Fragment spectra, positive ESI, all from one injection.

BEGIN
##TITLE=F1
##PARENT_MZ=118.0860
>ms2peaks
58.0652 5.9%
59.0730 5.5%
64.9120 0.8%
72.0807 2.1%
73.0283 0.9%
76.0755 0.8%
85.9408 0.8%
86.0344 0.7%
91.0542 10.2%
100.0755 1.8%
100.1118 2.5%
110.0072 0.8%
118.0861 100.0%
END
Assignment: The ion is C5H12NO2+. Confidence 1.00. Observed at 837 s.
Peaks: 58.0652: C3H8N+ loss of C2H4O2; 72.0807: C4H10N+ loss of CH2O2; 73.0283: C3H5O2+ loss of C2H7N; 76.0755: C3H10NO+ loss of C2H2O; 100.0755: C5H10NO+ loss of H2O; 118.0861: C5H12NO2+ precursor

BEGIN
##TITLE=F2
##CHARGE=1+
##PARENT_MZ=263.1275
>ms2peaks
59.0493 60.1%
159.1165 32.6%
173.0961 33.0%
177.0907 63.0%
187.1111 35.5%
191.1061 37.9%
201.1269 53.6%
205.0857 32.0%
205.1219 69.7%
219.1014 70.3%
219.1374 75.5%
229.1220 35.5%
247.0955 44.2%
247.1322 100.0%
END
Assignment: The ion is C15H19O4+. Confidence 0.99. Observed at 828 s.
Peaks: 59.0493: C3H7O+; 159.1165: C12H15+; 173.0961: C12H13O+ loss of C3H6O3; 177.0907: C11H13O2+ loss of C4H6O2; 187.1111: C13H15O+ loss of C2H4O3; 191.1061: C12H15O2+ loss of C3H4O2; 201.1269: C14H17O+ loss of CH2O3; 205.0857: C12H13O3+ loss of C3H6O; 205.1219: C13H17O2+ loss of C2H2O2; 219.1014: C13H15O3+ loss of C2H4O; 219.1374: C14H19O2+ loss of CO2; 247.0955: C14H15O4+ loss of CH4

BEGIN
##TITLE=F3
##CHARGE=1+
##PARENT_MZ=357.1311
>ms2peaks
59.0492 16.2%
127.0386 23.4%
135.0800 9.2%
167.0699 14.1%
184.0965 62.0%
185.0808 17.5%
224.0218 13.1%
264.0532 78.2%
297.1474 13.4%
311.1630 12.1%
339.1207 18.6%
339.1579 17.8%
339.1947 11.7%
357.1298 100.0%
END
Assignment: Mass differences fit H2O to 339.1207. By mass alone: 135.0800 C9H11O+, 127.0386 C6H7O3+, 59.0492 C3H7O+. Ranked ion formulas (unconfirmed): C12H25N2O8S+ (score 0.30, explains 86%). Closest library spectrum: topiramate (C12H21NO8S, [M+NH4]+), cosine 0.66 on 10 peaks; too weak to name it. Observed at 855 s.

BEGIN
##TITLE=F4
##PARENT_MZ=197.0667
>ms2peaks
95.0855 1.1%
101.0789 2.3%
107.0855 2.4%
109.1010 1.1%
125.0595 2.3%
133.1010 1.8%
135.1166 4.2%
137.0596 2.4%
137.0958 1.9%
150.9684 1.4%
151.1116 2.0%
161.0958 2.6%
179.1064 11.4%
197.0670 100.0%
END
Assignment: By mass alone: 137.0596 C8H9O2+, 125.0595 C7H9O2+. Formula: undetermined. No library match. Observed at 930 s.

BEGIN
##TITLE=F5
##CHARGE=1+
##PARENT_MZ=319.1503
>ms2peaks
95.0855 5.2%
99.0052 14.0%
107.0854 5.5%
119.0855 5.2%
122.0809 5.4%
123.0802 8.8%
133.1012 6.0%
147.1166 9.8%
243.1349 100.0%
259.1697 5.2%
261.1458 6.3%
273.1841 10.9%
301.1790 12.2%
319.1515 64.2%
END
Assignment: Best ion formula, uncertain: C16H24NaO5+. Another ion of the same compound would help confirm this. Confidence 0.89. Observed at 1021 s.
Peaks: 95.0855: C7H11+; 99.0052: C2H4NaO3+; 107.0854: C8H11+; 119.0855: C9H11+; 123.0802: C8H11O+; 133.1012: C10H13+; 147.1166: C11H15+; 243.1349: C14H20NaO2+ loss of C2H4O3; 261.1458: C14H22NaO3+ loss of C2H2O2; 319.1515: C16H24NaO5+ precursor

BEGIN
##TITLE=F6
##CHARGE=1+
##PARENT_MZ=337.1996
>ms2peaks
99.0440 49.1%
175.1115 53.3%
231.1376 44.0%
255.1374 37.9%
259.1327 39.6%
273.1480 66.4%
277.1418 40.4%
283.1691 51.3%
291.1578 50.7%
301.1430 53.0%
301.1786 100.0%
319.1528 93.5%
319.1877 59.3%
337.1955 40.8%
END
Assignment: Best ion formula, uncertain: C19H29O5+. Confidence 0.60. Observed at 896 s.
Peaks: 99.0440: C5H7O2+; 175.1115: C12H15O+; 231.1376: C15H19O2+; 255.1374: C17H19O2+ loss of C2H10O3; 259.1327: C16H19O3+ loss of C3H10O2; 273.1480: C17H21O3+ loss of C2H8O2; 283.1691: C19H23O2+ loss of 3 H2O; 291.1578: C17H23O4+ loss of C2H6O; 301.1786: C19H25O3+ loss of 2 H2O

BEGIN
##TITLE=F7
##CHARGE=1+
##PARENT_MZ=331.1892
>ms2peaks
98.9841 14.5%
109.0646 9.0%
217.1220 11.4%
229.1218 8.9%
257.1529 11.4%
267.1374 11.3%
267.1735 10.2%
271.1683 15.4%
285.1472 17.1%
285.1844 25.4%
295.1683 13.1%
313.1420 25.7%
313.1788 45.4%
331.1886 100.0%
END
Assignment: Best ion formula, uncertain: C20H27O4+. Confidence 0.79. Observed at 936 s.
Peaks: 109.0646: C7H9O+; 217.1220: C14H17O2+; 229.1218: C15H17O2+; 257.1529: C17H21O2+ loss of C3H6O2; 267.1374: C18H19O2+ loss of C2H8O2; 267.1735: C19H23O+ loss of CH2O2 + H2O; 271.1683: C18H23O2+ loss of C2H4O2; 285.1472: C18H21O3+ loss of C2H6O; 285.1844: C19H25O2+ loss of CH2O2; 295.1683: C20H23O2+ loss of 2 H2O; 313.1788: C20H25O3+ loss of H2O; 331.1886: C20H27O4+ precursor

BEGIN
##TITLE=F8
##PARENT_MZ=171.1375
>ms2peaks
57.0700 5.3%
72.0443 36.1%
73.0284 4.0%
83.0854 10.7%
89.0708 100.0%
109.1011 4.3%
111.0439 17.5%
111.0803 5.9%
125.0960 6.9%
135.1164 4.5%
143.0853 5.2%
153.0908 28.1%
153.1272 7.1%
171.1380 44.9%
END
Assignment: Likely formula C10H18O2 ([M+H]+, ion C10H19O2+). Observed at 865 s.

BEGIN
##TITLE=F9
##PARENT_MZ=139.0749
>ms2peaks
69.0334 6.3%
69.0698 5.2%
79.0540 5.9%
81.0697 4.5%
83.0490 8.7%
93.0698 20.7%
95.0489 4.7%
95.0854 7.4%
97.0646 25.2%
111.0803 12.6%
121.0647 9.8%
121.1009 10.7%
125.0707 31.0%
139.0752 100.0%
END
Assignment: Likely formula C8H10O2 ([M+H]+, ion C8H11O2+). Confidence 0.93. Observed at 817 s.
Peaks: 69.0334: C4H5O+ loss of C4H6O; 69.0698: C5H9+ loss of C3H2O2; 79.0540: C6H7+ loss of C2H4O2; 81.0697: C6H9+ loss of C2H2O2; 83.0490: C5H7O+ loss of C3H4O; 93.0698: C7H9+ loss of CH2O2; 95.0489: C6H7O+ loss of C2H4O; 95.0854: C7H11+ loss of CO2; 97.0646: C6H9O+ loss of C2H2O; 111.0803: C7H11O+ loss of CO; 121.0647: C8H9O+ loss of H2O; 139.0752: C8H11O2+ precursor

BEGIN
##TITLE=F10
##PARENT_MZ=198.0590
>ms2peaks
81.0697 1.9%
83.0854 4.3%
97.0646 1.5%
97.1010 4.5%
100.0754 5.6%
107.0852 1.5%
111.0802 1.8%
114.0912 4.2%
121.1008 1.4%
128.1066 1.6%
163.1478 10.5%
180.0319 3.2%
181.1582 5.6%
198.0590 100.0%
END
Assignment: By mass alone: 111.0802 C7H11O+, 107.0852 C8H11+, 100.0754 C5H10NO+, 97.0646 C6H9O+, 83.0854 C6H11+, 81.0697 C6H9+. Formula: undetermined. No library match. Observed at 1018 s.

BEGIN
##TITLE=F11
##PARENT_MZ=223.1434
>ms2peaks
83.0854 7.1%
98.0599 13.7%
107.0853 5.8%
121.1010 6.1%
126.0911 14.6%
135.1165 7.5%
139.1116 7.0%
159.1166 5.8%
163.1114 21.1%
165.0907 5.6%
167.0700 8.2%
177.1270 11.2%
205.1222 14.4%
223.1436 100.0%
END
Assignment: The ion is C12H19N2O2+. A better scan would help confirm this. Confidence 0.95. Observed at 900 s.
Peaks: 83.0854: C6H11+; 98.0599: C5H8NO+; 107.0853: C8H11+; 121.1010: C9H13+; 126.0911: C7H12NO+ loss of C5H7NO; 135.1165: C10H15+ loss of C2H4N2O2; 139.1116: C9H15O+ loss of C3H4N2O; 163.1114: C11H15O+ loss of CH4N2O; 165.0907: C10H13O2+ loss of C2H6N2; 223.1436: C12H19N2O2+ precursor

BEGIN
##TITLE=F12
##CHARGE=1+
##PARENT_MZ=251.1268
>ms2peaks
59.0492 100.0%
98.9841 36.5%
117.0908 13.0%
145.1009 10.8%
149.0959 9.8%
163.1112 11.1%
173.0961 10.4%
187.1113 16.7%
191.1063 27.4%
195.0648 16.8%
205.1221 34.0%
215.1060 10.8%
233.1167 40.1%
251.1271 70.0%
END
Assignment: Likely formula C14H18O4 ([M+H]+, ion C14H19O4+). Confidence 0.81. Observed at 825 s.
Peaks: 59.0492: C3H7O+; 117.0908: C6H13O2+; 145.1009: C11H13+; 149.0959: C10H13O+; 163.1112: C11H15O+ loss of C3H4O3; 173.0961: C12H13O+ loss of C2H6O3; 187.1113: C13H15O+ loss of CH2O2 + H2O; 191.1063: C12H15O2+ loss of C2H4O2; 195.0648: C10H11O4+ loss of C4H8; 205.1221: C13H17O2+ loss of CH2O2; 215.1060: C14H15O2+ loss of 2 H2O; 233.1167: C14H17O3+ loss of H2O; 251.1271: C14H19O4+ precursor

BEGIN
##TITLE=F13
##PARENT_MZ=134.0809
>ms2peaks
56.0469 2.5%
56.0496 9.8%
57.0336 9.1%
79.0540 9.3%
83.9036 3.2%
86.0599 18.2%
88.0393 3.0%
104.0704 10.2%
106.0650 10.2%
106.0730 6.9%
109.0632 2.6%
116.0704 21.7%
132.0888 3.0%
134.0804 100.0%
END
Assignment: Mass differences fit H2O to 116.0704, CH2O to 104.0704, C2H6O to 88.0393. By mass alone: 116.0704 C5H10NO2+, 104.0704 C4H10NO2+, 88.0393 C3H6NO2+, 86.0599 C4H8NO+, 57.0336 C3H5O+, 56.0496 C3H6N+. Formula: undetermined. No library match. Observed at 823 s.

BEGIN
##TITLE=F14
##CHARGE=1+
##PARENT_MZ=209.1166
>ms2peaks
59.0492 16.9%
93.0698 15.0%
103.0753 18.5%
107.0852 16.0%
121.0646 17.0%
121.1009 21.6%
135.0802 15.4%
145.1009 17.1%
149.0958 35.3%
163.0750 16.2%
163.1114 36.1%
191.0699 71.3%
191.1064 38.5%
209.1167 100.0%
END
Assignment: The ion is C12H17O3+. Confidence 1.00. Observed at 848 s.
Peaks: 59.0492: C3H7O+; 93.0698: C7H9+; 103.0753: C5H11O2+; 107.0852: C8H11+; 121.0646: C8H9O+ loss of C4H8O2; 121.1009: C9H13+ loss of C3H4O3; 135.0802: C9H11O+ loss of C3H6O2; 145.1009: C11H13+ loss of CH2O2 + H2O; 149.0958: C10H13O+ loss of C2H4O2; 163.0750: C10H11O2+ loss of C2H6O; 163.1114: C11H15O+ loss of CH2O2; 191.1064: C12H15O2+ loss of H2O; 209.1167: C12H17O3+ precursor

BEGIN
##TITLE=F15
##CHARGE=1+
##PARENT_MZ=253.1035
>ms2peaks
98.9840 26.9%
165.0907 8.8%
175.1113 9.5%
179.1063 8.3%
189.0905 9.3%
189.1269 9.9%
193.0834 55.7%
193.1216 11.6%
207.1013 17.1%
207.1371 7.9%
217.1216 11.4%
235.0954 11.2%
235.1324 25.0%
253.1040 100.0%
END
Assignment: Likely formula C11H18O5 ([M+Na]+, ion C11H18NaO5+). Confidence 0.79. Observed at 809 s.
Peaks: 165.0907: C10H13O2+ loss of CH5NaO3; 179.1063: C11H15O2+ loss of H3NaO3; 193.0834: C9H14NaO3+ loss of C2H4O2; 253.1040: C11H18NaO5+ precursor

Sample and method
MS platform: Q Exactive HF
Preparation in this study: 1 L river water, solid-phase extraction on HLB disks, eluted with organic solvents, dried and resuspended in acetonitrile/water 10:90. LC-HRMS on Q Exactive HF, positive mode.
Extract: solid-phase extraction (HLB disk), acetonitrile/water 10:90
Method: LC-HRMS Q Exactive HF, positive mode
Material: river surface water
Setting: river, Luxembourg monitoring
Data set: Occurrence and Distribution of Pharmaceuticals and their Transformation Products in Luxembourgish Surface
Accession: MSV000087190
